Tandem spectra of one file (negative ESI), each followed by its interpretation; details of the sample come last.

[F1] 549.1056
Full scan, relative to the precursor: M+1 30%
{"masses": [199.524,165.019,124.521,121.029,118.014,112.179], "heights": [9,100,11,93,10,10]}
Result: Ion formula probably C28H21O12-. RT = 317 s Energy setting: 30.
Chance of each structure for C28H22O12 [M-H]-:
O=C(O)c1ccc(C(=O)OCCOC(=O)c2ccc(C(=O)OCCOC(=O)c3ccc(C(=O)O)cc3)cc2)cc1 30%
none of these 70%

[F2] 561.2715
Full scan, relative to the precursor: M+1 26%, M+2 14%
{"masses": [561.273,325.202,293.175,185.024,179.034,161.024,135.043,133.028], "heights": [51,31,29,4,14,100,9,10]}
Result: Ion C30H41O10-, likely [M-H]- of C30H42O10; structure open. This scan alone may not settle the call. RT = 317 s Energy setting: 30.

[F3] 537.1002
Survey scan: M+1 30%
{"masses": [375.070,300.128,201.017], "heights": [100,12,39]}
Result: [M+Na-2H]- of C25H24O12; best candidate, uncertain: 3,4-di-O-caffeoylquinic acid, O=C(C=Cc1ccc(O)c(O)c1)OC1CC(O)(C(=O)O)CC(O)C1OC(=O)C=Cc1ccc(O)c(O)c1. Another ion of the same compound would help confirm this. RT = 319 s Energy setting: 30.

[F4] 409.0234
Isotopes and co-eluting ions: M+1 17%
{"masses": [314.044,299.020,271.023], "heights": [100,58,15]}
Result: Ion C17H13O10S-, likely [M-H]- of C17H14O10S; structure open. Likely class: Flavonoids. RT = 320 s Energy setting: 30.

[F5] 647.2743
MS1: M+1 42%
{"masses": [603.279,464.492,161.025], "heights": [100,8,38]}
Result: Ion C33H43O13-, likely [M-H]- of C33H44O13; structure open. This scan alone may not settle the call. RT = 321 s Energy setting: 30.

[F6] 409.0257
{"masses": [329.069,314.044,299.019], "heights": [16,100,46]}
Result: Ion C17H13O10S-, likely [M-H]- of C17H14O10S; structure open. RT = 322 s Energy setting: 30.

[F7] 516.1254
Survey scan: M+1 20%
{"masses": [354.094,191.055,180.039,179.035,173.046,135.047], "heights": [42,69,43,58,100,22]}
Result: Likely 3,4-di-O-caffeoylquinic acid, O=C(C=Cc1ccc(O)c(O)c1)OC1CC(O)(C(=O)O)CC(O)C1OC(=O)C=Cc1ccc(O)c(O)c1 (C25H24O12, [M-H]-). Likely class: Organooxygen compounds. The selected precursor is its M+1 isotope peak. RT = 324 s Energy setting: 30.

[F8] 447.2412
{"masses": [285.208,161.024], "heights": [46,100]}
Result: Ion formula C25H35O7-; adduct and structure open. This scan alone may not settle the call. RT = 324 s Energy setting: 30.

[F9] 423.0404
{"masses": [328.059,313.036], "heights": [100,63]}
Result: Ion C18H15O10S-, likely [M-H]- of C18H16O10S; structure open. RT = 324 s Energy setting: 30.
Chance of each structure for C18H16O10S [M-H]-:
Mikanin 3-O-sulfate, COc1ccc(-c2oc3cc(OC)c(OC)c(O)c3c(=O)c2OS(=O)(=O)O)cc1 6%
Quercetin 7,3',4'-trimethyl ether 3-sulfate, COc1cc(O)c2c(=O)c(OS(=O)(=O)O)c(-c3ccc(OC)c(OC)c3)oc2c1 4%
COc1ccc(-c2oc3cc(OS(=O)(=O)O)c(OC)c(O)c3c(=O)c2OC)cc1 (in silico) 4%
none of these 86%

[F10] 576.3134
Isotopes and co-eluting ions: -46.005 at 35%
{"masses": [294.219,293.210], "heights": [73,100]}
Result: Ion formula C28H47O12-; adduct and structure open. The selected precursor is its M+1 isotope peak. RT = 325 s Energy setting: 30.

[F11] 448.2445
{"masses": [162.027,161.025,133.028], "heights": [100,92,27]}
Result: Ion formula probably C25H35O7-. The selected precursor is its M+1 isotope peak. RT = 326 s Energy setting: 30.

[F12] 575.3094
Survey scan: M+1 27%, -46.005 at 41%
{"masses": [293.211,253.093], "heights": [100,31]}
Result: Ion formula C28H47O12-; adduct and structure open. RT = 326 s Energy setting: 30.

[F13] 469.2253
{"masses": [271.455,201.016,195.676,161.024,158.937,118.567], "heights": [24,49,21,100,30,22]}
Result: Ion formula probably C27H33O7-. This scan alone may not settle the call. Some main peaks are unassigned, so the spectrum may be mixed. RT = 327 s Energy setting: 30.

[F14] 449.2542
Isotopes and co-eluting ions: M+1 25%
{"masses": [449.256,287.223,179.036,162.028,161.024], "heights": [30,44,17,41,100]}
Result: Ion formula probably C25H37O7-. RT = 327 s Energy setting: 30.

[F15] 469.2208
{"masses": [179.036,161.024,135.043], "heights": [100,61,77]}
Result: Ion C25H34NaO7-, likely [M+Na-2H]- of C25H36O7; structure open. Another ion of the same compound would help confirm this. RT = 327 s Energy setting: 30.

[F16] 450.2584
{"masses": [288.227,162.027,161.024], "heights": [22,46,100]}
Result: Ion formula probably C25H37O7-. The selected precursor is its M+1 isotope peak. RT = 328 s Energy setting: 30.

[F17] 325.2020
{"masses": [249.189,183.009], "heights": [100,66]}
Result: Ion formula C18H29O5-; adduct and structure open. This scan alone may not settle the call. Some main peaks are unassigned, so the spectrum may be mixed. RT = 330 s Energy setting: 30.

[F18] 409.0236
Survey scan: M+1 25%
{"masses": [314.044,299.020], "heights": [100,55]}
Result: Ion C17H13O10S-, likely [M-H]- of C17H14O10S; structure open. RT = 330 s Energy setting: 30.

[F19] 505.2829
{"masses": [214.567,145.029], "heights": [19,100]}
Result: Ion formula probably C28H41O8-. This scan alone may not settle the call. RT = 331 s Energy setting: 30.

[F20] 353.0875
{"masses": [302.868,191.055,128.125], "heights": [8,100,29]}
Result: Likely Chlorogenic Acid, O=C(C=Cc1ccc(O)c(O)c1)OC1CC(O)(C(=O)O)CC(O)C1O or a close isomer (C16H18O9, [M-H]-). RT = 333 s Energy setting: 30.
Chance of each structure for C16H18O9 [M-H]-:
Chlorogenic Acid, O=C(C=Cc1ccc(O)c(O)c1)OC1CC(O)(C(=O)O)CC(O)C1O 47%
1-Caffeoylquinic acid, O=C(C=Cc1ccc(O)c(O)c1)OC1(C(=O)O)CC(O)C(O)C(O)C1 3%
none of these 50%

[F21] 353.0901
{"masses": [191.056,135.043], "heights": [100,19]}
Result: Ion formula C16H17O9-; adduct and structure open. May be an in-source fragment. RT = 336 s Energy setting: 30.

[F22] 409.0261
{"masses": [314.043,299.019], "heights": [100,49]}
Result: Ion C17H13O10S-, likely [M-H]- of C17H14O10S; structure open. RT = 336 s Energy setting: 30.

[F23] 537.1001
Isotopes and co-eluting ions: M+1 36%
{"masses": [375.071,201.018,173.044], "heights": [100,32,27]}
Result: [M+Na-2H]- of C25H24O12; best candidate, uncertain: 3,4-di-O-caffeoylquinic acid, O=C(C=Cc1ccc(O)c(O)c1)OC1CC(O)(C(=O)O)CC(O)C1OC(=O)C=Cc1ccc(O)c(O)c1. Another ion of the same compound would help confirm this. RT = 338 s Energy setting: 30.

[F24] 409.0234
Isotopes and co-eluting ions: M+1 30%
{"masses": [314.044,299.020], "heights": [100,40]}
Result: Ion formula probably C17H13O10S-. This scan alone may not settle the call. RT = 343 s Energy setting: 30.

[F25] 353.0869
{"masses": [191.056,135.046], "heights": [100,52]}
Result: Likely Chlorogenic Acid, O=C(C=Cc1ccc(O)c(O)c1)OC1CC(O)(C(=O)O)CC(O)C1O (C16H18O9, [M-H]-). RT = 344 s Energy setting: 30.
Chance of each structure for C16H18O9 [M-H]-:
Chlorogenic Acid, O=C(C=Cc1ccc(O)c(O)c1)OC1CC(O)(C(=O)O)CC(O)C1O 84%
Cryptochlorogenic acid, O=C(C=Cc1ccc(O)c(O)c1)OC1C(O)CC(O)(C(=O)O)CC1O 4%
none of these 12%

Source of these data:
Organism: Ipomoea batatas
Acquired on: Shimadzu LCMS-9030
Extract: 80% methanol
Strain: Bellevue
Material: leaves
Method: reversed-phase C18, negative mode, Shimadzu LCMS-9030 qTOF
Sample: number: 3; chromatography: Reversed phase; Shim pack Velox C18 (100 x 2.1 mm, 2.7 um)
Study: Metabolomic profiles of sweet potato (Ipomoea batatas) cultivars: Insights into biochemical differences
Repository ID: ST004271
